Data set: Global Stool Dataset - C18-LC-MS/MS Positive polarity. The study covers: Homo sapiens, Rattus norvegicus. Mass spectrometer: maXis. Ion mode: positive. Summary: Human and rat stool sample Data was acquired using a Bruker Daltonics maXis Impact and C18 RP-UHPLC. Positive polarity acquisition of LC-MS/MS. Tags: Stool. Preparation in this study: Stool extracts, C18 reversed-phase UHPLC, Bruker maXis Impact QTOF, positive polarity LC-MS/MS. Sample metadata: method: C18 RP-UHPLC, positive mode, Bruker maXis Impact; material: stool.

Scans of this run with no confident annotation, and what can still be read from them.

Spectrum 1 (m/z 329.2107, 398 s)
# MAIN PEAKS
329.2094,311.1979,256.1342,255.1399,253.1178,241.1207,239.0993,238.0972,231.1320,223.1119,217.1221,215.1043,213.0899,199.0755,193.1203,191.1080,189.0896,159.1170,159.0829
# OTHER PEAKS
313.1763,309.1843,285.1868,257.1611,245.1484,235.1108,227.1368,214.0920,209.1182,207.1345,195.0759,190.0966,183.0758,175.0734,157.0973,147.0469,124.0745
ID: Ion formula C21H29O3+; adduct and structure open. Much of the strong signal is not assigned to this ion.

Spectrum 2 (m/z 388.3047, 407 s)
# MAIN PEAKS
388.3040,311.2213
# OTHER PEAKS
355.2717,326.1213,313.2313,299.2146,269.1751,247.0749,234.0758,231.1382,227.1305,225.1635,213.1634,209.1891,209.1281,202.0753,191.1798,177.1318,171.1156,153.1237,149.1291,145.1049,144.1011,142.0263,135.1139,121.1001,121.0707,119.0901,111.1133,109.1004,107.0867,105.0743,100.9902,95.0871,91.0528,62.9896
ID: Fragments with one fitting formula: 171.1156 C13H15+, 121.1001 C9H13+, 109.1004 C8H13+. Candidate ion formulas, none certain: C21H42NO5+ (52% of fragment height).

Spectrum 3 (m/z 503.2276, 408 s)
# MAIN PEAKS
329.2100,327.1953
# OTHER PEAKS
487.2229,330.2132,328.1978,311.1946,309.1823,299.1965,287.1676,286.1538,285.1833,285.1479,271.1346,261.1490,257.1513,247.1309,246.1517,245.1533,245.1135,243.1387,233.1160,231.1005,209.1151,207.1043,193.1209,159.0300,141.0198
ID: Ion formula probably C27H35O9+. Estimated probability 0.52.
Assigned peaks: 231.1005 C14H15O3+; 233.1160 C14H17O3+; 243.1387 C16H19O2+; 245.1533 C16H21O2+; 257.1513 C17H21O2+; 261.1490 C16H21O3+; 285.1479 C18H21O3+; 285.1833 C19H25O2+; 309.1823 C21H25O2+; 327.1953 C21H27O3+; 329.2100 C21H29O3+
